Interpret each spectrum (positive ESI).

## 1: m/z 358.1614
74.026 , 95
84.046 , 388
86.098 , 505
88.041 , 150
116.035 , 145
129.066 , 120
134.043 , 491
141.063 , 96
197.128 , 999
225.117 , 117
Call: Tentative composition C15H24N3O7+. A better scan would help confirm this. tR 4.1 min.

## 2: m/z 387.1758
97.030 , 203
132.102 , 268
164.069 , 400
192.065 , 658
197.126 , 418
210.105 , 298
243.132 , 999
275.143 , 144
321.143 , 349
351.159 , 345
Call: Assigned ions: 321.143 C16H21N2O5+, 192.065 C10H10NO3+, 132.102 C6H14NO2+, 97.030 C5H5O2+. Tentative composition C17H27N2O8+. tR 4.0 min.

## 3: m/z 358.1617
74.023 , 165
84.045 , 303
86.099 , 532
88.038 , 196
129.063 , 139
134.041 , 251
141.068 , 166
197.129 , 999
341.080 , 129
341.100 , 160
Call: C15H24N3O7+; most likely C15H23N3O7 as [M+H]+. No structure assigned. A better scan would help confirm this. tR 4.1 min.

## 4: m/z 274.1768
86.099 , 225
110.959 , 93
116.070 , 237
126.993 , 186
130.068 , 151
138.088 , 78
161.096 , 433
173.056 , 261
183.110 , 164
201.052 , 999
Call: By mass alone: 116.070 C5H10NO2+. No formula scored well. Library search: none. tR 4.0 min.

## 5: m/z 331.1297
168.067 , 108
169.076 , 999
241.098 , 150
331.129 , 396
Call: Neutral losses: C6H10O5 to 169.076. Tentative composition C17H19N2O5+. This ion alone may not settle the call. tR 4.2 min.

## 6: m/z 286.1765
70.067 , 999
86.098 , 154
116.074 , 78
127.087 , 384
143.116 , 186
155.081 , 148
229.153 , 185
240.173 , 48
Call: Tentative composition C13H24N3O4+. The call may need more than this one scan. Some main peaks are unassigned, so the spectrum may be mixed. tR 4.0 min.

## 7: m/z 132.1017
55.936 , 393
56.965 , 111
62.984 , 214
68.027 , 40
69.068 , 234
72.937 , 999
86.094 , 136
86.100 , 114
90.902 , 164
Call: The ion is C6H14NO2+. May be an in-source fragment. Some main peaks are unassigned, so the spectrum may be mixed. tR 4.1 min.

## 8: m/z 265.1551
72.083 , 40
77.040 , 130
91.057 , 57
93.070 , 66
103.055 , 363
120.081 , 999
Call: Fragments: 120.081 C8H10N+, 103.055 C8H7+, 93.070 C7H9+. [M+H]+ of C14H20N2O3; probably Phenylalanylvaline, CC(C)C(NC(=O)C(N)Cc1ccccc1)C(=O)O or a near isomer. Class: Carboxylic acids and derivatives. tR 4.0 min.
Structure candidates for C14H20N2O3 [M+H]+, most likely first: Phenylalanylvaline, CC(C)C(NC(=O)C(N)Cc1ccccc1)C(=O)O: 77% | other: 23%

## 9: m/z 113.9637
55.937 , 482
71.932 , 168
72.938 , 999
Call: Likely inorganic or metal-containing ion. tR 4.0 min.

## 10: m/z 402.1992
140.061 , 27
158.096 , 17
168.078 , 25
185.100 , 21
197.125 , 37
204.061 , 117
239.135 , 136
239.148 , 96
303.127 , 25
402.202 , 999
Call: The ion is C19H29N3NaO5+. Class: Polypeptides. This ion alone may not settle the call. tR 3.8 min.

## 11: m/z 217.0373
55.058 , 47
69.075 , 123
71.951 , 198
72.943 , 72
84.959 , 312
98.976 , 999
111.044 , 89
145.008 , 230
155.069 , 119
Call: Likely inorganic or metal-containing ion. tR 3.8 min.

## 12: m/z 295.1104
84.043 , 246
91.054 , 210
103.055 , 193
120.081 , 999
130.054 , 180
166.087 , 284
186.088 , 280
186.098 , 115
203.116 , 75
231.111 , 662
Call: Assigned ions: 166.087 C9H12NO2+, 120.081 C8H10N+. C14H19N2O3S+; most likely C14H18N2O3S as [M+H]+. No structure assigned. tR 4.0 min.

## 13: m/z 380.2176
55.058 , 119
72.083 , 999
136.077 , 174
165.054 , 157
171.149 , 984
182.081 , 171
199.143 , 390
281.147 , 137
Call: Fragment formulas: 199.143 C10H19N2O2+, 171.149 C9H19N2O+, 136.077 C8H10NO+. The ion is C19H30N3O5+. Class: Polypeptides. tR 3.8 min.

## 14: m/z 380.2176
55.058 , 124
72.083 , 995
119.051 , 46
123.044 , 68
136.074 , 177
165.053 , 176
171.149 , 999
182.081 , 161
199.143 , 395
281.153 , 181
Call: [M+H]+ of C19H29N3O5; probably Val-Val-Tyr, CC(C)C(N)C(=O)NC(C(=O)NC(Cc1ccc(O)cc1)C(=O)O)C(C)C or a near isomer. Class: Polypeptides. tR 3.9 min.
Structure candidates for C19H29N3O5 [M+H]+, most likely first: Val-Val-Tyr, CC(C)C(N)C(=O)NC(C(=O)NC(Cc1ccc(O)cc1)C(=O)O)C(C)C: 70% | other: 30%

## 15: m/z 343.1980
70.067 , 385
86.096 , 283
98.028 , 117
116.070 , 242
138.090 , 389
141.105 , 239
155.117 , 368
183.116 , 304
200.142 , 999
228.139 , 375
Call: Assigned ions: 155.117 C8H15N2O+, 116.070 C5H10NO2+, 86.096 C5H12N+. [M+H]+ of C15H26N4O5; a weak lead is Asn-Leu-Pro, CC(C)CC(NC(=O)C(N)CC(N)=O)C(=O)N1CCCC1C(=O)O or something close to it. Class: Carboxylic acids and derivatives. tR 4.0 min.
Structure candidates for C15H26N4O5 [M+H]+, most likely first: Asn-Ile-Pro, CCC(C)C(NC(=O)C(N)CC(N)=O)C(=O)N1CCCC1C(=O)O: 27% | Asn-Leu-Pro, CC(C)CC(NC(=O)C(N)CC(N)=O)C(=O)N1CCCC1C(=O)O: 9% | other: 64%

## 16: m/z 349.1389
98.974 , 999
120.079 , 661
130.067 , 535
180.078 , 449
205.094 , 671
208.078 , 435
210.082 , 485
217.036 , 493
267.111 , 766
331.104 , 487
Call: No formula scored well. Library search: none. tR 3.9 min.

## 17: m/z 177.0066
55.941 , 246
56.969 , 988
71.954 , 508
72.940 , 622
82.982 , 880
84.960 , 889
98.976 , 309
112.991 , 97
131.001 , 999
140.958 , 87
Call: Likely inorganic or metal-containing ion. tR 4.2 min.

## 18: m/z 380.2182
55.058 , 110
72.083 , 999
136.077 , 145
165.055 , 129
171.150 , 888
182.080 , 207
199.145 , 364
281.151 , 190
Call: Main product ions: 281.151 C14H21N2O4+, 199.145 C10H19N2O2+, 171.150 C9H19N2O+. The ion is C19H30N3O5+. Class: Polypeptides. tR 3.8 min.

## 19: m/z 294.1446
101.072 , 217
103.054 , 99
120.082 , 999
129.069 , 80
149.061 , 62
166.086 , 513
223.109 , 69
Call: Assigned ions: 166.086 C9H12NO2+, 120.082 C8H10N+, 101.072 C4H9N2O+. [M+H]+ of C14H19N3O4; probably Ala-Gly-Phe, CC(N)C(=O)NCC(=O)NC(Cc1ccccc1)C(=O)O or a near isomer. Class: Polypeptides. tR 3.8 min.
Structure candidates for C14H19N3O4 [M+H]+, most likely first: Ala-Gly-Phe, CC(N)C(=O)NCC(=O)NC(Cc1ccccc1)C(=O)O: 75% | other: 25%

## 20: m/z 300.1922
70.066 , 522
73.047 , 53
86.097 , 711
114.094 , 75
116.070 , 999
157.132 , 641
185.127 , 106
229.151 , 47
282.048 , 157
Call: C14H26N3O4+; most likely C14H25N3O4 as [M+H]+. No structure assigned. A better scan would help confirm this. tR 4.1 min.
Structure candidates for C14H25N3O4 [M+H]+, most likely first: Leu-Ala-Pro, CC(C)CC(N)C(=O)NC(C)C(=O)N1CCCC1C(=O)O: 9% | Ile-Ala-Pro, CCC(C)C(N)C(=O)NC(C)C(=O)N1CCCC1C(=O)O: 9% | Ala-Ile-Pro, CCC(C)C(NC(=O)C(C)N)C(=O)N1CCCC1C(=O)O: 8% | Ala-Leu-Pro, CC(C)CC(NC(=O)C(C)N)C(=O)N1CCCC1C(=O)O: 4% | other: 70%

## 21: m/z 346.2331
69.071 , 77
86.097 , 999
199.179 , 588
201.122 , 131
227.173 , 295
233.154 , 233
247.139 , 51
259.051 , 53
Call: C16H32N3O5+; most likely C16H31N3O5 as [M+H]+. No structure assigned. Class: Polypeptides. A better scan would help confirm this. tR 3.9 min.

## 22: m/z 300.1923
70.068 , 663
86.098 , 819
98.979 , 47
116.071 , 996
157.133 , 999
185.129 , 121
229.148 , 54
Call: C14H26N3O4+; most likely C14H25N3O4 as [M+H]+. No structure assigned. A better scan would help confirm this. tR 4.1 min.
Structure candidates for C14H25N3O4 [M+H]+, most likely first: Leu-Ala-Pro, CC(C)CC(N)C(=O)NC(C)C(=O)N1CCCC1C(=O)O: 9% | Ile-Ala-Pro, CCC(C)C(N)C(=O)NC(C)C(=O)N1CCCC1C(=O)O: 9% | Ala-Ile-Pro, CCC(C)C(NC(=O)C(C)N)C(=O)N1CCCC1C(=O)O: 8% | Ala-Leu-Pro, CC(C)CC(NC(=O)C(C)N)C(=O)N1CCCC1C(=O)O: 4% | other: 70%

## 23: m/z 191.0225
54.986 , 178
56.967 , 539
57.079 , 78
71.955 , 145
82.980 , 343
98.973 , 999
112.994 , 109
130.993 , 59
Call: Likely inorganic or metal-containing ion. A better scan would help confirm this. tR 4.0 min.

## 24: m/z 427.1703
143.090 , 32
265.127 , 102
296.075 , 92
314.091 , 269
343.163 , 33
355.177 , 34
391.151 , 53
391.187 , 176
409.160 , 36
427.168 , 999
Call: Neutral losses: H2O to 409.160, 2 H2O to 391.151. No formula scored well. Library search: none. tR 4.0 min.

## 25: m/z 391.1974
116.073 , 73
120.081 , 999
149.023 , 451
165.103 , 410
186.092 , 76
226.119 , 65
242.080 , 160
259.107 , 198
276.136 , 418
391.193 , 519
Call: Ranked ion formulas (unconfirmed): C19H27N4O5+ (88% of fragment height). The first would be C19H26N4O5 as [M+H]+. Under C19H27N4O5+: fragment formulas: 165.103 C9H13N2O+, 149.023 C8H5O3+, 120.081 C8H10N+. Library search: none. tR 4.0 min.

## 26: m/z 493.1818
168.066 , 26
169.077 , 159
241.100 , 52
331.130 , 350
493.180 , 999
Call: Neutral losses: C6H10O5 to 331.130, C12H20O10 to 169.077. No formula scored well. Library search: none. tR 4.0 min.

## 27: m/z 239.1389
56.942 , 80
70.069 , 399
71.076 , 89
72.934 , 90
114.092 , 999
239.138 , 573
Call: C12H19N2O3+; most likely C12H18N2O3 as [M+H]+. No structure assigned. tR 3.9 min.

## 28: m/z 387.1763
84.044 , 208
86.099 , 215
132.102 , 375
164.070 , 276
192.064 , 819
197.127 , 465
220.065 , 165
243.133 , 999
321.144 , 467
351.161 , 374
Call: Assigned ions: 321.144 C16H21N2O5+, 243.133 C11H19N2O4+. Tentative composition C17H27N2O8+. tR 4.0 min.

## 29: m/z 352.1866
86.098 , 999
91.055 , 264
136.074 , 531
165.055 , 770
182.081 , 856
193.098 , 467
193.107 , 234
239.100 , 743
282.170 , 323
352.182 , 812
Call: By mass alone: 91.055 C7H7+, 86.098 C5H12N+. Commonly read as 91.055 (benzyl or tropylium), 86.098 (leucine or isoleucine immonium), though other structures fit. Ranked ion formulas (unconfirmed): C17H26N3O5+ (68% of fragment height). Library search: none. tR 4.1 min.

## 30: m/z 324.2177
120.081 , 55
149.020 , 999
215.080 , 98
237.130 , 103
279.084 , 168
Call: Tentative composition C18H30NO4+. Some main peaks are unassigned, so the spectrum may be mixed. tR 4.1 min.

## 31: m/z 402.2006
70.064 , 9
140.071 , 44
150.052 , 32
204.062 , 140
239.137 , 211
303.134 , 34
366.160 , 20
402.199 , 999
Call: [M+Na]+ of C19H29N3O5; a weak lead is Val-Val-Tyr, CC(C)C(N)C(=O)NC(C(=O)NC(Cc1ccc(O)cc1)C(=O)O)C(C)C or something close to it. Class: Polypeptides. This ion alone may not settle the call. tR 3.8 min.

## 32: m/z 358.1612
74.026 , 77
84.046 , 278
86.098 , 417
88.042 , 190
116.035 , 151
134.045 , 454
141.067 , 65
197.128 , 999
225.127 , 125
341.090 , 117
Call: C15H24N3O7+; most likely C15H23N3O7 as [M+H]+. No structure assigned. A better scan would help confirm this. tR 4.1 min.

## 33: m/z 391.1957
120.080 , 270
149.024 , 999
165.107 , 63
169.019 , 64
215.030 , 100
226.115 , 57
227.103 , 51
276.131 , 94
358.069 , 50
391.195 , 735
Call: [M+H]+ of C19H26N4O5; a weak lead is Phe-Gln-Pro, NC(=O)CCC(NC(=O)C(N)Cc1ccccc1)C(=O)N1CCCC1C(=O)O or something close to it. Class: Carboxylic acids and derivatives. A better scan would help confirm this. tR 3.9 min.
Structure candidates for C19H26N4O5 [M+H]+, most likely first: Phe-Gln-Pro, NC(=O)CCC(NC(=O)C(N)Cc1ccccc1)C(=O)N1CCCC1C(=O)O: 61% | other: 39%

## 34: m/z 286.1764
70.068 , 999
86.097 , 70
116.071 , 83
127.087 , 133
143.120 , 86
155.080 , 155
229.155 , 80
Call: Tentative composition C13H24N3O4+. A better scan would help confirm this. Some main peaks are unassigned, so the spectrum may be mixed. tR 3.8 min.

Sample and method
Source given for the study: vinegar
Instrument: Agilent 5977B,  TripleTOF5600
Material: commercial vinegar
Project: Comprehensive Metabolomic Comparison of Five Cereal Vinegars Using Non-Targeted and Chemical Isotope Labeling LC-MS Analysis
Keywords: GC-MS, LC-MS
